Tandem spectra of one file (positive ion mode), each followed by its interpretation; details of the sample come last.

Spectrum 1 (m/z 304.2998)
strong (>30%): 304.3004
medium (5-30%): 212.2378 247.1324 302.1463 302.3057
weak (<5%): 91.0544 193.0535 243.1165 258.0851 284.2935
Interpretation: Composition C21H38N+; not identified further. Eluted at 7.3 min.

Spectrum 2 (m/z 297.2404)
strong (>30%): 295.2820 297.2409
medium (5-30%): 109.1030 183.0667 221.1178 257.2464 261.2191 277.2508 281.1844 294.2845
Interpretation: Mass differences fit 2 H2O to 261.2191. Eluted at 8.3 min.

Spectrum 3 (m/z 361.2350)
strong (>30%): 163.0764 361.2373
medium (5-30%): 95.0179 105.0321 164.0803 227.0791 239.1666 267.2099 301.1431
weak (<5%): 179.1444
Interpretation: Formula candidates: C20H34NaO4+, score 0.27. Eluted at 7.7 min.

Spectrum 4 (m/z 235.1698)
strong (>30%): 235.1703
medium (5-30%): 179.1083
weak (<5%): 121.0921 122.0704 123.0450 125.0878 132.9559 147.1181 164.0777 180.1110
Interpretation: Likely formula C15H22O2 ([M+H]+, ion C15H23O2+). Eluted at 7.2 min.

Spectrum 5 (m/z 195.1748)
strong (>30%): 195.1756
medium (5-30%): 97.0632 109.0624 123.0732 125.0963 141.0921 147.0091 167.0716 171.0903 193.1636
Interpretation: Likely formula C13H22O ([M+H]+, ion C13H23O+). Eluted at 7.6 min.

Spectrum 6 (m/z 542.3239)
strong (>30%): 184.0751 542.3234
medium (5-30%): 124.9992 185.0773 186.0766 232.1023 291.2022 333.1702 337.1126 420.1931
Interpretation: Tentatively the lipid LPC 20:5 (C28H48NO7P, [M+H]+). Eluted at 6.9 min.
Peak assignments: m/z 542.3234 precursor; m/z 124.9992 C2H6O4P+

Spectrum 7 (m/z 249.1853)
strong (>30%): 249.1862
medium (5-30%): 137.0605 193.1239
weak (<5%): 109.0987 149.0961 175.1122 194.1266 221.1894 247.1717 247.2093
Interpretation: Likely formula C16H24O2 ([M+H]+, ion C16H25O2+). Eluted at 7.5 min.
Peak assignments: m/z 249.1862 precursor; m/z 221.1894 C15H25O+ loss of CO; m/z 193.1239 C12H17O2+ loss of C4H8; m/z 175.1122 C12H15O+ loss of C4H10O; m/z 149.0961 C10H13O+ loss of C6H12O; m/z 137.0605 C8H9O2+ loss of C8H16

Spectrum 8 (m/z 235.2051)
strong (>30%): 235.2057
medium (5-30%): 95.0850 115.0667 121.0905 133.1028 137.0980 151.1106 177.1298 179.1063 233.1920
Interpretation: Tentative composition C16H27O+. Eluted at 8.3 min.

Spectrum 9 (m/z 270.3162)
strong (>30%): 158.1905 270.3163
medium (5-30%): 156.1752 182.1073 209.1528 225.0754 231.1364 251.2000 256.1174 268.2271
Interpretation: Tentative composition C18H40N+. Eluted at 7.1 min.

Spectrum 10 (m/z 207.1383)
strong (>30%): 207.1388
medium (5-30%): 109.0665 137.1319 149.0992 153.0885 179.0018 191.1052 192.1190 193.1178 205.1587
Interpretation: Composition C13H19O2+; not identified further. Eluted at 6.7 min.

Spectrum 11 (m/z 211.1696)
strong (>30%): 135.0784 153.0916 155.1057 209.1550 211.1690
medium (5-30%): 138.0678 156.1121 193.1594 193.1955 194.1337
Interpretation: Composition C13H23O2+; not identified further. Eluted at 7.3 min.

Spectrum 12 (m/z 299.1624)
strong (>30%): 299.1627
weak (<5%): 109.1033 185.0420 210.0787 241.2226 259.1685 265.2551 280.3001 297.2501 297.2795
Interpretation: Tentative composition C12H28O6P+. This spectrum alone may not be enough to confirm it. Eluted at 7.6 min.

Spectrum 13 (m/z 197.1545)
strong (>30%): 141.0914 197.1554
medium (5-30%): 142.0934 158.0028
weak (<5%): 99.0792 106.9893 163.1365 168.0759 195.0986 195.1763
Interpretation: Likely formula C12H20O2 ([M+H]+, ion C12H21O2+). Eluted at 6.8 min.
Peak assignments: m/z 197.1554 precursor; m/z 141.0914 C8H13O2+ loss of C4H8

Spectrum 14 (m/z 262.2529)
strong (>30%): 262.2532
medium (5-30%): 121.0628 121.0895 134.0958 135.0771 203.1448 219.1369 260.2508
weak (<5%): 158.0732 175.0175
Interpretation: Tentative composition C18H32N+. Eluted at 6.9 min.

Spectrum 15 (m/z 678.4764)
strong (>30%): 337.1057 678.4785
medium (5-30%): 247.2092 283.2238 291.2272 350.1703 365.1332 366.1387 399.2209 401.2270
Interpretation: Tentative composition C35H68NO11+. This scan alone may not settle the call. Eluted at 8.0 min.

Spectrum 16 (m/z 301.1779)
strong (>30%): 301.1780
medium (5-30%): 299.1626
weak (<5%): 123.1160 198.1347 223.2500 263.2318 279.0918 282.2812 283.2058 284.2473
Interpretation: Tentative composition C19H25O3+. This scan alone may not settle the call. Eluted at 7.1 min.

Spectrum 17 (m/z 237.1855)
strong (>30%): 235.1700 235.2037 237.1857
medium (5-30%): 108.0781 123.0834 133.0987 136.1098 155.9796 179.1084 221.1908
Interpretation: Tentative composition C15H25O2+. Eluted at 7.9 min.

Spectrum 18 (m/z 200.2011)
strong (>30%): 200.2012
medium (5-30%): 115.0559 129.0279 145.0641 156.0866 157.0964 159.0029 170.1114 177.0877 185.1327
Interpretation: Tentative composition C12H26NO+. Eluted at 7.2 min.

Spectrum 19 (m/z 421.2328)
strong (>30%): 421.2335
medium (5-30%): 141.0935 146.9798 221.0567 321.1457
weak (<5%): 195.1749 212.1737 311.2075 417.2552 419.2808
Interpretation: Tentatively Tri(butoxyethyl)phosphate, CCCCOCCOP(=O)(OCCOCCCC)OCCOCCCC (C18H39O7P, [M+Na]+). Eluted at 7.7 min.

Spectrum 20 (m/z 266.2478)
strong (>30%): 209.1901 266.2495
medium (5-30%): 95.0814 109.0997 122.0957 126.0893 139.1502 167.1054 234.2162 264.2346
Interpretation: Composition C17H32NO+; not identified further. Eluted at 7.8 min.

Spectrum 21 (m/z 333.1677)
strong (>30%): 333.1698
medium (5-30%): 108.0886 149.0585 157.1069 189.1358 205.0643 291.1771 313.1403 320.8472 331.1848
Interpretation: Tentative composition C17H26NaO5+. This scan alone may not settle the call. Eluted at 6.8 min.

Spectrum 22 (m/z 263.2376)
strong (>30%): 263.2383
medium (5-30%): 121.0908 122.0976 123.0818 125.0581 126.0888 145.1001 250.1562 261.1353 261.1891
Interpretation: By mass alone: 123.0818 C8H11O+. Eluted at 7.0 min.

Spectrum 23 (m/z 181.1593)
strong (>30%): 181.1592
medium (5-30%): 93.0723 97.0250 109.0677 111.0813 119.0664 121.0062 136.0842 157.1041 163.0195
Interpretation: Tentative composition C12H21O+. This scan alone may not settle the call. Eluted at 7.0 min.

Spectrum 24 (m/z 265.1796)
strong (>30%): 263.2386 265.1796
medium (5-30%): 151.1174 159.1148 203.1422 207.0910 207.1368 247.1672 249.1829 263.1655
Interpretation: Tentative composition C16H25O3+. Eluted at 6.7 min.

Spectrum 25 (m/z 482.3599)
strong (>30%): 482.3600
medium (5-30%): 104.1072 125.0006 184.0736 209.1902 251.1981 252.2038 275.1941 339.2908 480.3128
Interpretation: Composition C24H53NO6P+; not identified further. This scan alone may not settle the call. Eluted at 7.7 min.

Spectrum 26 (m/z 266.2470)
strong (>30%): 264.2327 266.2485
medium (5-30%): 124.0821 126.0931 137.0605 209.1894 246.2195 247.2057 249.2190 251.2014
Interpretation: Tentative composition C17H32NO+. Eluted at 7.1 min.

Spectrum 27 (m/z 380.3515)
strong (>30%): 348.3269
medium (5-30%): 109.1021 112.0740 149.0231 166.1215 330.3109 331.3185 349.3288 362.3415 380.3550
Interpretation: Likely formula C24H45NO2 ([M+H]+, ion C24H46NO2+). Eluted at 8.3 min.
Peak assignments: m/z 380.3550 precursor; m/z 362.3415 C24H44NO+ loss of H2O; m/z 348.3269 C23H42NO+ loss of CH4O; m/z 109.1021 C8H13+

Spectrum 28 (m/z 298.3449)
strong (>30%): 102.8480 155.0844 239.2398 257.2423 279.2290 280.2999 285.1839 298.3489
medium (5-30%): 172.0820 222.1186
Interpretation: Tentative composition C20H44N+. This scan alone may not settle the call. Some main peaks are unassigned, so the spectrum may be mixed. Eluted at 7.8 min.

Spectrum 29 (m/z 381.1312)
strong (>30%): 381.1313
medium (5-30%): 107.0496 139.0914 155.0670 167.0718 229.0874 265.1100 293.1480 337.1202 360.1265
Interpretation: Tentative composition C20H22NaO6+. This scan alone may not settle the call. Eluted at 6.9 min.

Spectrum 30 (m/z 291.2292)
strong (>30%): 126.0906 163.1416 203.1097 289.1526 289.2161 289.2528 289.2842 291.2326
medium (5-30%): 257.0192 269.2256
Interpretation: Tentative composition C19H31O2+. This scan alone may not settle the call. Some main peaks are unassigned, so the spectrum may be mixed. Eluted at 8.2 min.

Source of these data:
Sample origin: Tunicata
MS platform: Bruker Maxis qTOF
Study design: Extracts of South African tunicates were profiled by LC-MS/MS for molecular networking. The runs are individual collected specimens with no designed comparison.
Preparation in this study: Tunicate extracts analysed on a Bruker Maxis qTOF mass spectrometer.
Run details: setting: South Africa marine collection; method: Bruker Maxis qTOF; material: tunicate extract
Title: South African Tunicate Collection
Tags: Tunicates
